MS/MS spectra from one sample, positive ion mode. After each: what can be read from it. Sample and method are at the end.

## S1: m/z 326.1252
326.124 67 precursor
308.152 39
308.115 74 C15H18NO6+
280.156 100
280.121 36 C14H18NO5+
248.129 55 C14H18NO3+
248.094 35 C13H14NO4+
203.108 80 C13H15O2+
193.123 38 C12H17O2+
191.107 39 C12H15O2+
175.113 74 C12H15O+
165.091 40 C10H13O2+
161.097 62 C11H13O+
147.081 38 C10H11O+
133.102 44
119.086 47 C9H11+
95.087 88 C7H11+
74.025 54 C2H4NO2+
What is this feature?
Best ion formula, uncertain: C15H20NO7+. Confidence 0.75. Eluted at 276 s.

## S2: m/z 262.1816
262.182 100 precursor
246.113 5
244.171 6 C16H22NO+
231.115 9
229.135 4
217.121 5
217.084 5
203.105 4
203.069 4
202.087 4
189.091 6 C12H13O2+
173.097 4 C12H13O+
161.097 4 C11H13O+
157.102 4 C12H13+
152.071 4 C8H10NO2+
145.102 4 C11H13+
126.056 4 C6H8NO2+
83.087 4 C6H11+
What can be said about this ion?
Best ion formula, uncertain: C16H24NO2+. Confidence 0.84. Eluted at 276 s.

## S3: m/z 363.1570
363.155 100 precursor
346.132 24 C18H20NO6+
345.142 36
331.128 20
327.126 14
318.138 13
317.141 21
303.131 17
300.127 13
299.130 15
271.135 14 C17H19O3+
215.106 13
201.092 13 C13H13O2+
173.098 14 C12H13O+
157.102 16 C12H13+
143.119 14 C7H15N2O+
143.086 13 C11H11+
105.071 14 C8H9+
Best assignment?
Best ion formula, uncertain: C18H23N2O6+. This scan alone may not settle the call. Confidence 0.68. Eluted at 276 s.

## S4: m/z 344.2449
344.244 100 precursor
284.995 17
245.159 9
244.155 98 C12H22NO4+
242.176 7 C13H24NO3+
204.124 21 C9H18NO4+
204.080 10
202.109 8 C9H16NO4+
187.097 6 C9H15O4+
159.081 20 C11H11O+
158.073 20 C11H10O+•
145.050 17 C6H9O4+
123.118 10 C9H15+
101.024 16 C4H5O3+
86.097 5 C5H12N+
85.066 11 C5H9O+
84.082 9 C5H10N+
58.066 6 C3H8N+
What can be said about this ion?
Best ion formula, uncertain: C18H34NO5+. Confidence 0.75. Eluted at 277 s.

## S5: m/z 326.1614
326.164 100 precursor
308.152 28 C16H22NO5+
308.115 45
280.156 38 C15H22NO4+
280.120 22 C14H18NO5+
262.109 17 C14H16NO4+
248.129 20 C14H18NO3+
203.107 41 C13H15O2+
193.123 21 C12H17O2+
189.091 18 C12H13O2+
175.113 34 C12H15O+
161.097 24 C11H13O+
152.071 18 C8H10NO2+
119.086 20 C9H11+
95.087 33 C7H11+
89.061 18 C4H9O2+
74.025 32 C2H4NO2+
59.050 21 C3H7O+
What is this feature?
Ion formula C16H24NO6+; adduct and structure open. Likely class: Carboxylic acids and derivatives. Confidence 0.99. Eluted at 277 s.

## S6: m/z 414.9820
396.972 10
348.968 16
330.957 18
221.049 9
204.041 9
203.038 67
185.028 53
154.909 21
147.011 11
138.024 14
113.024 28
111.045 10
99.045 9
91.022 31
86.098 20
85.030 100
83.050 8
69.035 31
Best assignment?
Neutral losses: H2O to 396.972. Fragments with one fitting formula: 113.024 C5H5O3+, 111.045 C6H7O2+, 99.045 C5H7O2+, 86.098 C5H12N+, 85.030 C4H5O2+, 83.050 C5H7O+, 69.035 C4H5O+. Eluted at 277 s.

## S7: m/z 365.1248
348.146 89
347.163 100
347.117 97
333.146 65
321.182 64
319.118 63 C17H19O6+
305.108 49
301.147 52
301.110 57 C17H17O5+
283.098 49 C17H15O4+
273.115 50 C16H17O4+
259.098 51 C15H15O4+
255.104 52 C16H15O3+
245.118 58 C15H17O3+
231.103 51 C14H15O3+
227.108 50 C15H15O2+
199.113 62 C14H15O+
189.092 50 C12H13O2+
Best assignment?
C18H21O8+; most likely C18H20O8 as [M+H]+. No structure assigned. Confidence 0.84. Eluted at 277 s.

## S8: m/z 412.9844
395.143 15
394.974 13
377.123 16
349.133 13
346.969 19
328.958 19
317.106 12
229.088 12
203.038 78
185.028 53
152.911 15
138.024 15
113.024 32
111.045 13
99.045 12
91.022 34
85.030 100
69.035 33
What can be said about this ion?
Neutral losses: H2O to 394.974. Fragments with one fitting formula: 113.024 C5H5O3+, 111.045 C6H7O2+, 99.045 C5H7O2+, 85.030 C4H5O2+, 69.035 C4H5O+. Eluted at 278 s.

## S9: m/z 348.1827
348.182 100 precursor
331.165 20
331.125 34
317.151 27
304.192 74 C18H26NO3+
303.127 24
289.115 17
285.115 18 C17H17O4+
275.138 21
257.121 19 C19H15N+•
243.100 16
241.123 16 C16H17O2+
200.144 38 C14H18N+
187.136 21 C13H17N+•
185.097 16 C13H13O+
169.087 42 C9H13O3+
157.101 17 C12H13+
109.066 24 C7H9O+
What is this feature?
Best ion formula, uncertain: C19H26NO5+. Confidence 0.80. Eluted at 279 s.

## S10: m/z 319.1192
302.143 49
301.152 46
301.118 100
287.140 76
273.153 43
273.117 79
255.101 42
227.107 65
213.128 43 C15H17O+
213.091 45 C14H13O2+
199.113 41 C14H15O+
173.097 46 C12H13O+
157.102 59 C12H13+
145.102 48 C11H13+
143.086 42 C11H11+
123.081 48
119.086 46 C9H11+
109.066 40 C7H9O+
Best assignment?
Best ion formula, uncertain: C17H19O6+. This scan alone may not settle the call. Confidence 0.78. Eluted at 279 s.

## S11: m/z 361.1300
344.153 49
343.161 73
343.123 65
329.151 49
329.115 75
315.163 51
315.127 100
297.115 52 C18H17O4+
273.122 83
269.120 54 C17H17O3+
213.093 46 C14H13O2+
199.113 52 C14H15O+
164.071 68
143.119 68
121.066 47 C8H9O+
109.066 59 C7H9O+
83.050 51 C5H7O+
81.071 46 C6H9+
What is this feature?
C19H21O7+; most likely C19H20O7 as [M+H]+. No structure assigned. Confidence 0.91. Eluted at 281 s.

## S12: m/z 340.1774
340.177 100 precursor
322.130 24
308.115 13
294.136 15 C15H20NO5+
280.156 53 C15H22NO4+
266.103 32 C13H16NO5+
248.130 17 C14H18NO3+
248.093 28
203.108 16 C13H15O2+
202.123 15 C13H16NO+
189.092 14 C12H13O2+
175.113 16 C12H15O+
173.097 13 C12H13O+
161.097 20 C11H13O+
152.071 14 C8H10NO2+
145.102 14 C11H13+
95.087 32 C7H11+
88.040 62 C3H6NO2+
What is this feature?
C17H26NO6+; most likely C17H25NO6 as [M+H]+. No structure assigned. Confidence 0.85. Eluted at 282 s.

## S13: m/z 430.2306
430.225 18
161.082 11 C7H13O4+
147.066 7 C6H11O4+
117.056 100 C5H9O3+
103.076 7 C5H11O2+
103.040 54 C4H7O3+
89.061 6 C4H9O2+
87.045 15 C4H7O2+
86.097 5
83.050 4 C5H7O+
59.050 23 C3H7O+
What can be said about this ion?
Tentatively COC(=O)COCCOCCOCCOCCOCCOCCOCC(=O)O (C17H32O11, [M+NH4]+). Confidence 0.52. Eluted at 282 s.
Structure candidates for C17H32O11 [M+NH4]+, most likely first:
- COC(=O)COCCOCCOCCOCCOCCOCCOCC(=O)O, p=52%
- other, p=48%

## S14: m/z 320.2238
320.224 100 precursor
303.131 6
289.120 6
275.131 7
275.096 4
257.120 4
229.123 5
215.107 6
201.091 4
189.092 4 C12H13O2+
187.112 4 C13H15O+
173.097 5 C12H13O+
161.097 4 C11H13O+
159.118 5 C12H15+
159.081 5 C11H11O+
145.102 4 C11H13+
123.081 4
119.086 4 C9H11+
Annotation?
Best ion formula, uncertain: C19H30NO3+. Confidence 0.75. Eluted at 283 s.

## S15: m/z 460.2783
460.275 4 precursor
443.251 7 C19H39O11+
177.114 6 C8H17O4+ (*CCOCCOCCOCCO)
161.082 8 C7H13O4+
133.087 26
117.056 100 C5H9O3+
89.061 37 C4H9O2+ (*CCOCCO)
87.045 5 C4H7O2+
59.050 24 C3H7O+
What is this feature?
[M+NH4]+ of C19H38O11, probably COC(=O)COCCOCCOCCOCCOCCOCCOCCOCCO. Likely class: Carboxylic acids and derivatives. Confidence 0.71. Eluted at 283 s.
Structure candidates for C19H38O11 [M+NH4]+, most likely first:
- COC(=O)COCCOCCOCCOCCOCCOCCOCCOCCO, p=71%
- O=C(O)CCOCCOCCOCCOCCOCCOCCOCCOCCO, p=5%
- other, p=24%

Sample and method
Listed for the study as a whole: Synechococcus, environmental samples
Acquired on: Q Exactive
Method: Pos mode, MS2
Study: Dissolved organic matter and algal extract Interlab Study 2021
